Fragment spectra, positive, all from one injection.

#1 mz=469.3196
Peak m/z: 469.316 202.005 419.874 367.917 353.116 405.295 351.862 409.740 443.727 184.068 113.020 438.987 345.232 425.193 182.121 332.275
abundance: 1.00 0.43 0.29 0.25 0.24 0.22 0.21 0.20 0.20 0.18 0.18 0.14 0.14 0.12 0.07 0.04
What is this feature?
Tentative composition C24H46NaO7+. Another ion of the same compound would help confirm this. Much of the strong signal is not assigned to this ion. tR 424 s.

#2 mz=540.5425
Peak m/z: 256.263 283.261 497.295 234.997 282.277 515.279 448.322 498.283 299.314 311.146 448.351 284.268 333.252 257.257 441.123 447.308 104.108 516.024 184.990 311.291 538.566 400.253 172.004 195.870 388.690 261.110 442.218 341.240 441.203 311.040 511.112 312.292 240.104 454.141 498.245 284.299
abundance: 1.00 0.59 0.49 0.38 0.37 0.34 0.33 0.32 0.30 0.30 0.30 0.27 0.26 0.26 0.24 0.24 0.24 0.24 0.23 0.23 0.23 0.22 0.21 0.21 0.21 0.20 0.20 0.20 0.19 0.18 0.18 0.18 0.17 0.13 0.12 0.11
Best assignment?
Tentative composition C34H70NO3+. This spectrum alone may not be enough to confirm it. tR 476 s.

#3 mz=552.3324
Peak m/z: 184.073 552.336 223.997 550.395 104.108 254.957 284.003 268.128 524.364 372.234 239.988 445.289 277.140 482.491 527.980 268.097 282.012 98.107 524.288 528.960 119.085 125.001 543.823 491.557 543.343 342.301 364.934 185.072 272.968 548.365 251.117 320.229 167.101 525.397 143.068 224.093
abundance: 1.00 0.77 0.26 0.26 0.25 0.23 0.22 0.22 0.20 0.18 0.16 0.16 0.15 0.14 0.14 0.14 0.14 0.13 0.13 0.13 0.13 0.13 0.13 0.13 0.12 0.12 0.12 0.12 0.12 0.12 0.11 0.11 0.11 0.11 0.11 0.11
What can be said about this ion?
Tentative composition C26H51NO9P+. This spectrum alone may not be enough to confirm it. tR 405 s.

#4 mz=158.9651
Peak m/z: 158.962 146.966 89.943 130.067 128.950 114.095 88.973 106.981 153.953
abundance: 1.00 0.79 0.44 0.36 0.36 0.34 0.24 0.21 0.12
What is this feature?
Reads as inorganic or metal-containing ion. This scan alone may not settle the call. tR 294 s.

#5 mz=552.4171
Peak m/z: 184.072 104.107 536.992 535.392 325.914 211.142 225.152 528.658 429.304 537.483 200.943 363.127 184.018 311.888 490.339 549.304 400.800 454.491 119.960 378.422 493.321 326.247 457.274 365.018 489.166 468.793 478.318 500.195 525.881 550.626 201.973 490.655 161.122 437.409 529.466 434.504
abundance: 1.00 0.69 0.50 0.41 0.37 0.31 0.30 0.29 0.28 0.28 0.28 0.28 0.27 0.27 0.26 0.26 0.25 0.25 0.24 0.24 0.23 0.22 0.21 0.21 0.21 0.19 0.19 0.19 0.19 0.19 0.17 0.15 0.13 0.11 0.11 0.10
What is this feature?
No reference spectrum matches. No formula scored well. Precursor loses NH3 to 535.392. By mass alone: 104.107 C5H14NO+. tR 465 s.

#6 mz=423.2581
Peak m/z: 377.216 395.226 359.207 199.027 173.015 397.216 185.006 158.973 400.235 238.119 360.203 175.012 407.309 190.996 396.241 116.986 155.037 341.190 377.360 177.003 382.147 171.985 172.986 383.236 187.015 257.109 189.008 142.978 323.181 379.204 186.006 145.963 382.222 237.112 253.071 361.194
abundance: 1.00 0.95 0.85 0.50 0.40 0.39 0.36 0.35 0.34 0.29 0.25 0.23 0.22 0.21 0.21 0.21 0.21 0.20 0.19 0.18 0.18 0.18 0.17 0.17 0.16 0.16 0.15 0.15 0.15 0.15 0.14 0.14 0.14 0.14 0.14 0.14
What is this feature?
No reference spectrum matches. No formula scored well. Precursor loses C2H4 to 395.226, C2H6O to 377.216. tR 477 s.

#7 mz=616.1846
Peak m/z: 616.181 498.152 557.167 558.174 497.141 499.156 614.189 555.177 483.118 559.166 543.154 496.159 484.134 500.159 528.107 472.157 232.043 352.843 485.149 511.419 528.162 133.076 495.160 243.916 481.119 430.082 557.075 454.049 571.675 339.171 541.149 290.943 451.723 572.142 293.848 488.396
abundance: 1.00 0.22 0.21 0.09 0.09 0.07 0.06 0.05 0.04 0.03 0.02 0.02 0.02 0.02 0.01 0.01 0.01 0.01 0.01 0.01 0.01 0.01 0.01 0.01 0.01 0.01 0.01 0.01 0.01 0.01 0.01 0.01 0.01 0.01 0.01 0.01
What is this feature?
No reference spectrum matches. Tentative formulas, best first: C33H30NO11+ 0.09. tR 300 s.

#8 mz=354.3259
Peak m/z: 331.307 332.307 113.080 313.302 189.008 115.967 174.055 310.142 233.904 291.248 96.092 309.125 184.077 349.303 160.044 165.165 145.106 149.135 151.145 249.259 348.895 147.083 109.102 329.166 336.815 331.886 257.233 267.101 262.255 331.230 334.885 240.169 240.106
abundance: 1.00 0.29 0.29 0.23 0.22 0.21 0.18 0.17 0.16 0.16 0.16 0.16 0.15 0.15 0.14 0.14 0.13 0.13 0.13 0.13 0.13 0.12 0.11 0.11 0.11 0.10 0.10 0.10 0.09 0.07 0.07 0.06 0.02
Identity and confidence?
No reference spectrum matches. No formula scored well. By mass alone: 149.135 C11H17+. tR 449 s.

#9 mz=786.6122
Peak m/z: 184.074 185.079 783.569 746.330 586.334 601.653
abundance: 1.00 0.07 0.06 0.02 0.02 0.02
assignment: [C5H15NO4P+] - - - - -
Annotation?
Tentative composition C44H85NO8P+. Class: Glycerophospholipids. tR 414 s.

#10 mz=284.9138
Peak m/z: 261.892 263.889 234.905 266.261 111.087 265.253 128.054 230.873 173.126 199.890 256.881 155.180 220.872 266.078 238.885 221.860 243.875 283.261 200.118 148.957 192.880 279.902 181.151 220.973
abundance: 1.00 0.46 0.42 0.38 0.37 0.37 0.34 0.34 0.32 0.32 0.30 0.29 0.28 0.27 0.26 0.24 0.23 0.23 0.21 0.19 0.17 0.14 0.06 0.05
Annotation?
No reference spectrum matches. No formula scored well. Precursor loses C2H4 to 256.881. tR 453 s.

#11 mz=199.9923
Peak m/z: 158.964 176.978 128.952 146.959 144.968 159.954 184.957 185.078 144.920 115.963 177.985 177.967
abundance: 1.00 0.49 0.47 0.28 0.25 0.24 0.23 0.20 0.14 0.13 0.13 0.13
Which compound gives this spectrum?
Reads as inorganic or metal-containing ion. This scan alone may not settle the call. tR 314 s.

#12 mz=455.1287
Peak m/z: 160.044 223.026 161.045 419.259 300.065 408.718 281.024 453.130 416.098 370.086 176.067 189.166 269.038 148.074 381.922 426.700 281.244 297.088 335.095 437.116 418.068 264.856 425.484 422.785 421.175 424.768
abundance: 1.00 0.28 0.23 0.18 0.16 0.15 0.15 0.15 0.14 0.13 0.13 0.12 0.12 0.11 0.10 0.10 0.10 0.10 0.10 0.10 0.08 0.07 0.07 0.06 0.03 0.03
assignment: [C6H10NO2S+] - - - [C19H10NO3+] - [C11H9N2O5S+] - - - - - [C14H9N2O2S+] - - - - - - [C23H21N2O5S+] - - - - - -
Best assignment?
[M+H]+ of C23H22N2O6S; probably Carfecillin, CC1(C)SC2C(NC(=O)C(C(=O)Oc3ccccc3)c3ccccc3)C(=O)N2C1C(=O)O or a near isomer. tR 353 s.
Ranked candidates for C23H22N2O6S [M+H]+: Carfecillin, CC1(C)SC2C(NC(=O)C(C(=O)Oc3ccccc3)c3ccccc3)C(=O)N2C1C(=O)O: 83% | not listed: 17%

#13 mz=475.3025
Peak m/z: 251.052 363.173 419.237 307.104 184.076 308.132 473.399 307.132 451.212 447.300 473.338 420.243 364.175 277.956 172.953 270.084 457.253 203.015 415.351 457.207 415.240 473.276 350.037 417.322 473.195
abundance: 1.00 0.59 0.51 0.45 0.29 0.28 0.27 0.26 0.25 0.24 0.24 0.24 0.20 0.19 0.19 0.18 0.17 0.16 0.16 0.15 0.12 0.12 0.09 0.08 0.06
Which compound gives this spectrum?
Composition C28H44O4P+; not identified further. This scan alone may not settle the call. Much of the strong signal is not assigned to this ion. tR 474 s.

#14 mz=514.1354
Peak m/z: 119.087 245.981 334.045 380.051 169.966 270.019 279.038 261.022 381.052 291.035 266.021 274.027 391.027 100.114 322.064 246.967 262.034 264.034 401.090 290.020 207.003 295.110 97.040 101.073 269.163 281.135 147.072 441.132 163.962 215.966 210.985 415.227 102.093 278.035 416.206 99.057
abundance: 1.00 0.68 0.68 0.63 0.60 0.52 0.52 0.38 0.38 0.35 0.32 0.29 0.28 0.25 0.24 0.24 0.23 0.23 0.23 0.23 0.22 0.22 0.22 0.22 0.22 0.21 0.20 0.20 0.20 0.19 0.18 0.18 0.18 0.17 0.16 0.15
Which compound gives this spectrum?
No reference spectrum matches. Tentative formulas, best first: C17H28N3O13S+ 0.12. By mass alone: 100.114 C6H14N+, 99.057 C4H7N2O+. tR 305 s.

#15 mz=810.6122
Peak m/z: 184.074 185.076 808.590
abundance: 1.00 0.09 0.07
assignment: [C5H15NO4P+] - -
Identity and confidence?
Tentative composition C46H85NO8P+. tR 438 s.

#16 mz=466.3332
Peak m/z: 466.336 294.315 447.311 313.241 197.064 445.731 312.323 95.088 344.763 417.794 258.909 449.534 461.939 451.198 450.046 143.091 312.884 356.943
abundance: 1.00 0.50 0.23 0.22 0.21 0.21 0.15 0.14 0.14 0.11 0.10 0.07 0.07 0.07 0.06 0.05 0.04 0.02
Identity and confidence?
Tentatively the lipid LPE O-18:1 (C23H48NO6P, [M+H]+). tR 397 s.

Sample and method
Organism or sample type: Homo sapiens
MS platform: maXis
Study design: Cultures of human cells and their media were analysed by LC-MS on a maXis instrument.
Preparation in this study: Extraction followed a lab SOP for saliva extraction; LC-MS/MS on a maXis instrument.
Run details: method: maXis; material: cell culture
Title: Human cell cultures
Keywords: cell cultures, media
Accession: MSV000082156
